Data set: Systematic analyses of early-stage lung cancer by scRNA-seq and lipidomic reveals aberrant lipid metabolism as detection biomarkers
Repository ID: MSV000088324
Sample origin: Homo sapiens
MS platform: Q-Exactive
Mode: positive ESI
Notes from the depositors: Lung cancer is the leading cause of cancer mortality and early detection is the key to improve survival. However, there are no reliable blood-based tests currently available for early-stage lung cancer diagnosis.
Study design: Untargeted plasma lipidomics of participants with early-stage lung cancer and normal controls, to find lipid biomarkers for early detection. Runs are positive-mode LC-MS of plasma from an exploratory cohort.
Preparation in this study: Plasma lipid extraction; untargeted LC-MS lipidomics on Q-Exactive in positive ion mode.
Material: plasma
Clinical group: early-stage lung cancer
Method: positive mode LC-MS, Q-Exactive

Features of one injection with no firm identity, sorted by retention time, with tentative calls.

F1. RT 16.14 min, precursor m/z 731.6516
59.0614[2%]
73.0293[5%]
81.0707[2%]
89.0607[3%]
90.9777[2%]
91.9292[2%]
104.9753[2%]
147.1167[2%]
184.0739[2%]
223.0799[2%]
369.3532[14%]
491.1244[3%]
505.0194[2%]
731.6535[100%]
Best ion formula, uncertain: C45H88NaO5+.
Fragment ions: 73.0293: C3H5O2+; 81.0707: C6H9+; 147.1167: C11H15+; 731.6535: C45H88NaO5+ (precursor)

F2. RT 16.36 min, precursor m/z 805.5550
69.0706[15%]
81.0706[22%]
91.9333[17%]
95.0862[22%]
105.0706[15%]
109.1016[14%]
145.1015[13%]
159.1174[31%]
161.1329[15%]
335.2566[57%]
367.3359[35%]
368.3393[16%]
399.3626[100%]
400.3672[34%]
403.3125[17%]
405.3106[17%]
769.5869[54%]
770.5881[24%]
By mass alone: 159.1174 C12H15+, 109.1016 C8H13+, 105.0706 C8H9+, 95.0862 C7H11+, 81.0706 C6H9+, 69.0706 C5H9+. No confident formula. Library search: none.

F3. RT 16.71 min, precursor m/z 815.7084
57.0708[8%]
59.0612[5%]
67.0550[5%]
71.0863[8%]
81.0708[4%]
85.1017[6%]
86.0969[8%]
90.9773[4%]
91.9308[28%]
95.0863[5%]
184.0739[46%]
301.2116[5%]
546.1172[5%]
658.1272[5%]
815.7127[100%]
By mass alone: 95.0863 C7H11+, 86.0969 C5H12N+, 85.1017 C6H13+, 81.0708 C6H9+, 71.0863 C5H11+, 67.0550 C5H7+, 59.0612 C2H7N2+, 57.0708 C4H9+. No confident formula. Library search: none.
